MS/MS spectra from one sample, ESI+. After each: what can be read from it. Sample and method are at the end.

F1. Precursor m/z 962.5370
• Mz:357.2792 | I:100.0 | ann:C24H37O2+
• Mz:358.2825 | I:27.2
• Mz:392.3159 | I:16.1 | ann:C24H42NO3+
• Mz:339.2682 | I:12.7 | ann:C24H35O+
• Mz:321.2579 | I:5.0 | ann:C24H33+
• Mz:243.2109 | I:4.6 | ann:C18H27+
• Mz:195.1384 | I:4.4 | ann:C12H19O2+
• Mz:340.2713 | I:4.2
• Mz:135.1173 | I:4.0
• Mz:375.2895 | I:3.7
Interpretation: Tentatively CC(CCC(=O)O)C1CCC2C3CCC4CC(OS(=O)(=O)O)CCC4(C)C3CC(O)C12C or a related isomer (C24H40O7S, [2M+NH4]+). Another ion of the same compound would help confirm this. (p = 0.57). RT 263 s.

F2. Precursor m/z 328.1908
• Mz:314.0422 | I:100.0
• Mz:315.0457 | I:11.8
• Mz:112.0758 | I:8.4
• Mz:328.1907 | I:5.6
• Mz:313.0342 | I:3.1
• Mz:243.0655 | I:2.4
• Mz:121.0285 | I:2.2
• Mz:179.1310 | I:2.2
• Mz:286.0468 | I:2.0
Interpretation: Ion formula C20H26NO3+; adduct and structure open. This scan alone may not settle the call. Some main peaks are unassigned, so the spectrum may be mixed. RT 263 s.

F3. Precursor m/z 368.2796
• Mz:85.0285 | I:100.0 | ann:C4H5O2+
• Mz:186.0679 | I:69.0
• Mz:368.2798 | I:41.3 | ann:precursor
• Mz:173.0600 | I:31.6 | ann:C11H9O2+ (C10H29NO2 lost)
• Mz:174.0679 | I:28.8 | ann:C11H10O2+•
• Mz:204.0784 | I:21.9
• Mz:167.0340 | I:16.0 | ann:C8H7O4+
• Mz:60.0812 | I:15.2 | ann:C3H10N+
• Mz:156.0570 | I:10.6 | ann:C11H8O+•
• Mz:189.0551 | I:10.5
Interpretation: Ion formula probably C21H38NO4+. Likely class: Fatty Acyls. (p = 0.79). RT 265 s.

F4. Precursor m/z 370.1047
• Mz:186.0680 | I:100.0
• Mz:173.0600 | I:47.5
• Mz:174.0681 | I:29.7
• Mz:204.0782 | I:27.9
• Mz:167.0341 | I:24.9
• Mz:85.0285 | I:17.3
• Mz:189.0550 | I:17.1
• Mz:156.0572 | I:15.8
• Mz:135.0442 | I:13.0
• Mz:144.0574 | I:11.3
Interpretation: Small ions: 85.0285 C4H5O2+. No formula scored well. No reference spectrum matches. RT 268 s.

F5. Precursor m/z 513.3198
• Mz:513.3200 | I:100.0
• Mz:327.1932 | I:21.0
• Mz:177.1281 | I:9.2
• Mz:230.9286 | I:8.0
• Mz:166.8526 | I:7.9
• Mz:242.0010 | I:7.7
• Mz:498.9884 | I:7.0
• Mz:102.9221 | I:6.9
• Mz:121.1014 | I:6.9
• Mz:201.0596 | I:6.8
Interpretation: Ion formula probably C29H46NaO6+. Another ion of the same compound would help confirm this. RT 270 s.

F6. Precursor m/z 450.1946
• Mz:160.0758 | I:100.0 | ann:C10H10NO+
• Mz:362.1424 | I:78.4 | ann:C19H24NO4S+ (C4H8O2 lost)
• Mz:408.1477 | I:69.6 | ann:C20H26NO6S+ (C3H6 lost)
• Mz:266.0486 | I:56.2 | ann:C12H12NO4S+ (C11H20O2 lost)
• Mz:290.1207 | I:46.8 | ann:C16H20NO2S+ (C7H12O4 lost)
• Mz:161.0791 | I:42.4
• Mz:280.0637 | I:41.0 | ann:C13H14NO4S+ (C10H18O2 lost)
• Mz:336.1266 | I:25.1 | ann:C17H22NO4S+ (C6H10O2 lost)
• Mz:292.0643 | I:22.3 | ann:C14H14NO4S+ (C9H18O2 lost)
• Mz:294.1366 | I:22.2 | ann:C12H24NO5S+ (C11H8O lost)
Interpretation: Ion formula probably C23H32NO6S+. This scan alone may not settle the call. (p = 0.73). RT 271 s.

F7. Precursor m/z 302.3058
• Mz:302.3055 | I:100.0 | ann:precursor
• Mz:180.1022 | I:11.7
• Mz:88.0758 | I:8.7
• Mz:106.0863 | I:6.1
• Mz:284.2948 | I:5.7 | ann:C18H38NO+ (H2O lost)
• Mz:91.8887 | I:4.0
• Mz:81.0700 | I:3.4 | ann:C6H9+
• Mz:57.0704 | I:3.0 | ann:C4H9+
• Mz:124.0760 | I:2.7
• Mz:109.1015 | I:2.5 | ann:C8H13+ (C10H27NO2 lost)
Interpretation: Ion formula C18H40NO2+; adduct and structure open. Likely class: Fatty Acyls. (p = 1.00). RT 279 s.

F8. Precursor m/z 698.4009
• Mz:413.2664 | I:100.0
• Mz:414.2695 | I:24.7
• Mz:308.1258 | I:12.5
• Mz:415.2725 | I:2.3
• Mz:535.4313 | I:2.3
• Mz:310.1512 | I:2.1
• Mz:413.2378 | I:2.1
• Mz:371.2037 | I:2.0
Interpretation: Candidate ion formulas, none certain: C38H56N3O9+ (74% of fragment height). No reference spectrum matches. RT 280 s.

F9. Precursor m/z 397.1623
• Mz:397.1623 | I:100.0 | ann:precursor
• Mz:216.0759 | I:85.9 | ann:C11H13NaO3+•
• Mz:217.0785 | I:13.8
• Mz:85.0286 | I:12.5 | ann:C4H5O2+
• Mz:201.0524 | I:6.5 | ann:C10H10NaO3+ (C11H16O3 lost)
• Mz:91.8881 | I:4.5
• Mz:91.8906 | I:4.0
• Mz:81.0701 | I:3.8 | ann:C6H9+
• Mz:133.1018 | I:3.6 | ann:C10H13+
• Mz:95.0857 | I:3.1
Interpretation: [M+Na]+ of C21H26O6, probably C=CCc1cc(OC)c(OC(C)C(O)c2ccc(O)c(OC)c2)c(OC)c1. (p = 0.74). RT 284 s.
Candidates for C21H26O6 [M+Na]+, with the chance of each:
  74% C=CCc1cc(OC)c(OC(C)C(O)c2ccc(O)c(OC)c2)c(OC)c1
  26% something else

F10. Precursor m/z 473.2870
• Mz:473.2884 | I:100.0 | ann:precursor
• Mz:80.9481 | I:51.4
• Mz:231.1743 | I:30.4 | ann:C16H23O+
• Mz:81.0700 | I:27.9 | ann:C6H9+
• Mz:119.0859 | I:26.5 | ann:C9H11+
• Mz:189.1638 | I:26.4 | ann:C14H21+
• Mz:123.1171 | I:24.3 | ann:C9H15+
• Mz:95.0856 | I:24.0 | ann:C7H11+
• Mz:413.2658 | I:23.6 | ann:C24H38NaO4+ (C2H4O2 lost)
• Mz:147.1170 | I:23.5 | ann:C11H15+
Interpretation: Ion formula probably C26H42NaO6+. This scan alone may not settle the call. (p = 0.81). RT 290 s.

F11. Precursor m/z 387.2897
• Mz:369.2790 | I:100.0 | ann:C25H37O2+ (H2O lost)
• Mz:85.0285 | I:52.7 | ann:C4H5O2+
• Mz:370.2820 | I:32.3
• Mz:207.1382 | I:31.5 | ann:C13H19O2+ (C12H20O lost)
• Mz:213.1641 | I:24.5 | ann:C16H21+ (C9H18O3 lost)
• Mz:95.0855 | I:22.5 | ann:C7H11+
• Mz:107.0859 | I:20.3 | ann:C8H11+
• Mz:147.1175 | I:18.8 | ann:C11H15+
• Mz:145.1017 | I:17.9 | ann:C11H13+
• Mz:199.1488 | I:17.9 | ann:C15H19+ (C10H20O3 lost)
Interpretation: [M+H-2H2O]+ of C25H42O5; probably Cholic Acid, Methyl Ester, COC(=O)CCC(C)C1CCC2C3C(O)CC4CC(O)CCC4(C)C3CC(O)C12C or a near isomer. Likely class: Steroids and steroid derivatives. (p = 0.76). RT 293 s.
Candidates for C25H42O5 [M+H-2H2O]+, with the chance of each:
  30% Cholic Acid, Methyl Ester, COC(=O)CCC(C)C1CCC2C3C(O)CC4CC(O)CCC4(C)C3CC(O)C12C
  70% something else

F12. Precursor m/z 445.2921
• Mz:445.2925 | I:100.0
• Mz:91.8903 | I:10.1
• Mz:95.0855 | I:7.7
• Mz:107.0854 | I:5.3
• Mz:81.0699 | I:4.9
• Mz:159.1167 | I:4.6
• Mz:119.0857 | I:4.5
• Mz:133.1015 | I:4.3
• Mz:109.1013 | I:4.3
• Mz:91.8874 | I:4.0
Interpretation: Small ions: 159.1167 C12H15+, 133.1015 C10H13+, 119.0857 C9H11+, 109.1013 C8H13+, 107.0854 C8H11+, 95.0855 C7H11+, 81.0699 C6H9+. No formula scored well. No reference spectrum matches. RT 293 s.

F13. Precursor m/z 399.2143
• Mz:399.2145 | I:100.0 | ann:precursor
• Mz:381.2039 | I:31.0 | ann:C22H30NaO4+ (H2O lost)
• Mz:382.2071 | I:13.0
• Mz:133.0610 | I:11.9
• Mz:357.2792 | I:11.4
• Mz:81.0700 | I:10.5 | ann:C6H9+
• Mz:107.0856 | I:9.8 | ann:C8H11+
• Mz:95.0855 | I:9.2 | ann:C7H11+
• Mz:109.1014 | I:8.9 | ann:C8H13+
• Mz:135.1171 | I:7.1 | ann:C10H15+
Interpretation: Ion formula probably C22H32NaO5+. (p = 0.81). RT 295 s.

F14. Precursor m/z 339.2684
• Mz:339.2691 | I:100.0 | ann:precursor
• Mz:321.2580 | I:79.1 | ann:C24H33+ (H2O lost)
• Mz:107.0856 | I:41.0 | ann:C8H11+
• Mz:93.0699 | I:39.6 | ann:C7H9+
• Mz:121.1015 | I:36.6 | ann:C9H13+
• Mz:135.1172 | I:31.9 | ann:C10H15+
• Mz:95.0856 | I:31.7 | ann:C7H11+
• Mz:81.0700 | I:28.0 | ann:C6H9+
• Mz:133.0652 | I:27.6 | ann:C9H9O+
• Mz:322.2611 | I:26.2
Interpretation: Ion formula probably C24H35O+. (p = 0.71). RT 296 s.

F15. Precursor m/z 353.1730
• Mz:90.9766 | I:100.0
• Mz:353.1721 | I:79.7 | ann:precursor
• Mz:80.9481 | I:78.5
• Mz:81.0700 | I:70.8 | ann:C6H9+
• Mz:95.0856 | I:55.4 | ann:C7H11+
• Mz:165.0911 | I:46.8 | ann:C10H13O2+ (C10H13NaO2 lost)
• Mz:93.0700 | I:41.1 | ann:C7H9+
• Mz:91.8898 | I:38.3
• Mz:149.1322 | I:32.9 | ann:C11H17+
• Mz:133.1015 | I:32.2 | ann:C10H13+
Interpretation: C20H26NaO4+; most likely C20H26O4 as [M+Na]+. No structure assigned. This scan alone may not settle the call. (p = 0.90). RT 307 s.
Candidates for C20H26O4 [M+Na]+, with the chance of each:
  10% CC(C)C1=CC2=C(C(=O)C1=O)C1(OC=O)CCCC(C)(C)C1CC2
  5% CC12CCC3C(CC(=O)C4=CC(OC=O)CCC43C)C1CCC2=O
  4% CC12CC(OC=O)C3C(CCC4=CC(=O)CCC43C)C1CCC2=O
  81% something else

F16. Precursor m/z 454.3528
• Mz:383.2948 | I:100.0 | ann:C26H39O2+ (H9NO3 lost)
• Mz:383.3312 | I:95.6
• Mz:401.3412 | I:37.5
• Mz:401.3068 | I:33.3 | ann:C26H41O3+ (2 H2O + NH3 lost)
• Mz:384.3345 | I:31.4
• Mz:384.2978 | I:31.1
• Mz:227.1794 | I:23.4 | ann:C17H23+
• Mz:159.1171 | I:20.8 | ann:C12H15+
• Mz:95.0856 | I:19.3 | ann:C7H11+
• Mz:81.0700 | I:17.8 | ann:C6H9+
Interpretation: [M+NH4]+ of C26H44O5; probably CCOC(=O)CCC(C)C1CCC2C3C(O)CC4CC(O)CCC4(C)C3CC(O)C12C or a near isomer. Likely class: Steroids and steroid derivatives. This scan alone may not settle the call. (p = 0.77). RT 309 s.
Candidates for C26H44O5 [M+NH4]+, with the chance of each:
  39% CCOC(=O)CCC(C)C1CCC2C3C(O)CC4CC(O)CCC4(C)C3CC(O)C12C
  4% CCOC(=O)CCC(C)C1CCC2C3C(O)C(O)C4CC(O)CCC4(C)C3CCC12C
  3% CCC1C(O)C2C(CCC3(C)C2CC(O)C3C(C)CCC(=O)O)C2(C)CCC(O)CC12
  3% CCC1(O)CC2CC(O)CCC2(C)C2CC(O)C3(C)C(C(C)CCC(=O)O)CCC3C21
  51% something else

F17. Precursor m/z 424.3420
• Mz:85.0285 | I:100.0 | ann:C4H5O2+
• Mz:355.2632 | I:47.5
• Mz:424.3423 | I:37.6 | ann:precursor
• Mz:373.2740 | I:15.9
• Mz:60.0812 | I:13.4 | ann:C3H10N+
• Mz:90.9767 | I:12.3
• Mz:220.9351 | I:9.2
• Mz:69.0704 | I:8.0 | ann:C5H9+
• Mz:95.0858 | I:6.9 | ann:C7H11+
• Mz:93.0702 | I:5.7 | ann:C7H9+
Interpretation: Ion formula probably C25H46NO4+. Likely class: Fatty Acyls. (p = 0.81). RT 309 s.

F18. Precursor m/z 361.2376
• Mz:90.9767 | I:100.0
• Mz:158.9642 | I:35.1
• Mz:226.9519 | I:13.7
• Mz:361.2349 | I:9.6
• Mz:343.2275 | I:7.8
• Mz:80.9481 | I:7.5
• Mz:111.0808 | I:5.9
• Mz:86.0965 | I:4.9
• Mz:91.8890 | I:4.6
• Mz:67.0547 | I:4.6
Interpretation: Ion formula probably C22H33O4+. Another ion of the same compound would help confirm this. Some main peaks are unassigned, so the spectrum may be mixed. RT 315 s.

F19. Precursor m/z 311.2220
• Mz:98.9843 | I:100.0
• Mz:81.0701 | I:50.8 | ann:C6H9+
• Mz:95.0856 | I:40.2 | ann:C7H11+
• Mz:227.0706 | I:31.0
• Mz:109.1014 | I:29.3 | ann:C8H13+
• Mz:67.0546 | I:24.6 | ann:C5H7+
• Mz:169.0650 | I:22.7
• Mz:69.0704 | I:21.1 | ann:C5H9+
• Mz:112.0761 | I:20.2
• Mz:125.0965 | I:18.7 | ann:C8H13O+ (C10H18O3 lost)
Interpretation: Ion formula probably C18H31O4+. (p = 0.87). RT 318 s.

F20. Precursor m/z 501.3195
• Mz:501.3198 | I:100.0 | ann:precursor
• Mz:413.2664 | I:82.2 | ann:C24H38NaO4+ (C4H8O2 lost)
• Mz:414.2700 | I:20.3
• Mz:212.1491 | I:7.1
• Mz:399.0326 | I:6.4
• Mz:260.0019 | I:6.3
• Mz:307.3684 | I:6.3
• Mz:203.9325 | I:6.3
• Mz:473.9495 | I:6.3
• Mz:136.9496 | I:6.2
Interpretation: Ion formula probably C28H46NaO6+. (p = 0.67). RT 320 s.

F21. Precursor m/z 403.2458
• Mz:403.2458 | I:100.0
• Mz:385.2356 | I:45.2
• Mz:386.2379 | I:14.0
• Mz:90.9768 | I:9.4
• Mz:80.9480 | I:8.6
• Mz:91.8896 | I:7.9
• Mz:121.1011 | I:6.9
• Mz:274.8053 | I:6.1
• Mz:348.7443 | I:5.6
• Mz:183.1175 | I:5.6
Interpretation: Tentatively Limaprost, CCCCC(C)CC(O)C=CC1C(O)CC(=O)C1CCCCC=CC(=O)O or a related isomer (C22H36O5, [M+Na]+). RT 330 s.

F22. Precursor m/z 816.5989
• Mz:355.2632 | I:100.0 | ann:C24H35O2+
• Mz:356.2665 | I:21.6
• Mz:373.2745 | I:10.3 | ann:C24H37O3+
• Mz:145.1018 | I:5.9 | ann:C11H13+
• Mz:337.2543 | I:5.3 | ann:C24H33O+
• Mz:245.1541 | I:5.0 | ann:C16H21O2+
• Mz:247.1697 | I:4.8 | ann:C16H23O2+
• Mz:227.1433 | I:4.1 | ann:C16H19O+
• Mz:779.9871 | I:3.6
• Mz:159.1169 | I:3.5
Interpretation: Tentatively CC(CCC(=O)OC1CCC2(C)C(C1)CC(O)C1C2CC(O)C2(C)C(C(C)CCC(=O)O)CCC12)C1CCC2C3C(O)CC4CC(O)CCC4(C)C3CC(O)C12C (C48H78O9, [M+NH4]+). (p = 0.52). RT 331 s.
Candidates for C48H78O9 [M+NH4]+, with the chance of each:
  52% CC(CCC(=O)OC1CCC2(C)C(C1)CC(O)C1C2CC(O)C2(C)C(C(C)CCC(=O)O)CCC12)C1CCC2C3C(O)CC4CC(O)CCC4(C)C3CC(O)C12C
  48% something else

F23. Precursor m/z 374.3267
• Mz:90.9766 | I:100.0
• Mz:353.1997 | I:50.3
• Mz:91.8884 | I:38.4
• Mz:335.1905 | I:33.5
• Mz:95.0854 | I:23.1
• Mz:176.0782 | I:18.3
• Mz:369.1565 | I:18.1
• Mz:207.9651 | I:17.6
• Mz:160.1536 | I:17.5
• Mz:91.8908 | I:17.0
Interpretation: Ion formula probably C21H44NO4+. Some main peaks are unassigned, so the spectrum may be mixed. RT 348 s.

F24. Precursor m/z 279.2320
• Mz:95.0856 | I:100.0 | ann:C7H11+ (C11H20O2 lost)
• Mz:81.0701 | I:81.3 | ann:C6H9+ (C12H22O2 lost)
• Mz:67.0546 | I:55.1 | ann:C5H7+
• Mz:109.1014 | I:52.1 | ann:C8H13+ (C10H18O2 lost)
• Mz:123.1170 | I:37.2 | ann:C9H15+ (C9H16O2 lost)
• Mz:90.9766 | I:35.2
• Mz:279.2319 | I:32.5 | ann:precursor
• Mz:149.0234 | I:31.5
• Mz:91.8902 | I:16.6
• Mz:69.0702 | I:12.3 | ann:C5H9+
Interpretation: A weak lead: FA 18:2;O, C18H32O3, [M+H-H2O]+. (p = 0.66). RT 379 s.

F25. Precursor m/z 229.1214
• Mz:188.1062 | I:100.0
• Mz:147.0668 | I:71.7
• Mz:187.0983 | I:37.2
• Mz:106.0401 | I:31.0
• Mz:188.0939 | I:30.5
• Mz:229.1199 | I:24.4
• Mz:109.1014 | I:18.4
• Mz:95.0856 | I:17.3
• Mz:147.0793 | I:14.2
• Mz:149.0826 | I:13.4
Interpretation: Small ions: 149.0826 C7H9N4+, 147.0668 C7H7N4+, 109.1014 C8H13+, 106.0401 C5H4N3+, 95.0856 C7H11+. No formula scored well. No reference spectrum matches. RT 476 s.

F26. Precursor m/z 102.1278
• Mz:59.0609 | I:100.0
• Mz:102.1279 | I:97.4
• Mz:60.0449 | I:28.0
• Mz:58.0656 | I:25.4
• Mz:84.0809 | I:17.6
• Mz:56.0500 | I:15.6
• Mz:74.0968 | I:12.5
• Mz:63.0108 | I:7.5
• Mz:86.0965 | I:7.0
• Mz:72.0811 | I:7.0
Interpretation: Ion formula C6H16N+; adduct and structure open. RT 480 s.

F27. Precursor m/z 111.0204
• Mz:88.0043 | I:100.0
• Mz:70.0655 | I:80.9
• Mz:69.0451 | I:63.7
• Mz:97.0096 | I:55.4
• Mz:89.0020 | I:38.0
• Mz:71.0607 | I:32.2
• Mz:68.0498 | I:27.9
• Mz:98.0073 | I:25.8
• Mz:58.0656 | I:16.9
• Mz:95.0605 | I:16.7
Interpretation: No formula scored well. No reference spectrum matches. RT 494 s.

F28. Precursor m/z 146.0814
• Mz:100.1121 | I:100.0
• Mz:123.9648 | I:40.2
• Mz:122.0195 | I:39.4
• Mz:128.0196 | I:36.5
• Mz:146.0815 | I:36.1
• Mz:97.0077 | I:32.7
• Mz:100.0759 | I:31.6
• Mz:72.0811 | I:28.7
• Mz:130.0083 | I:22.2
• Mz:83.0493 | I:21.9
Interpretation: C6H12NO3+; most likely C6H11NO3 as [M+H]+. No structure assigned. Some main peaks are unassigned, so the spectrum may be mixed. RT 594 s.

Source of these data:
Organism or sample type: Homo sapiens
Instrument: Q Exactive
Preparation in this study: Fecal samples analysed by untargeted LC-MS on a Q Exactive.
Clinical group: inflammatory bowel disease
Material: feces
Data set: IBD Stool Samples Metabolomics
Repository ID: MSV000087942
